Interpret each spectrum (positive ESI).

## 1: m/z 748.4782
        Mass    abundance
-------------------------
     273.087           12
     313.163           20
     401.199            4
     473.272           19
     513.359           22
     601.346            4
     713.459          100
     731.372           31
Tentative composition C38H70NO13+. A better scan would help confirm this. Much of the strong signal is not assigned to this ion. Eluted at 18.8 min.

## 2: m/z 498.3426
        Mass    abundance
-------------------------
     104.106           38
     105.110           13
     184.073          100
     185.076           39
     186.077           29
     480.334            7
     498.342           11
Tentative composition C24H51NO7P+. What was isolated is the M+2 isotope of that ion. (p = 0.73). Eluted at 18.9 min.

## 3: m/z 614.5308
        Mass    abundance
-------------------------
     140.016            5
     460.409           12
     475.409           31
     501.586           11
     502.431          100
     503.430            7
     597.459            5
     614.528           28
Likely inorganic or metal-containing ion. A better scan would help confirm this. (p = 0.78). Eluted at 18.9 min.

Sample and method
Organism or sample type: Homo sapiens
Mass spectrometer: LTQ Orbitrap Velos
Run details: time: 24 hours; material: Calu-3 2B4 cells; treatment: mock infection; method: lipidomics, positive mode
Study: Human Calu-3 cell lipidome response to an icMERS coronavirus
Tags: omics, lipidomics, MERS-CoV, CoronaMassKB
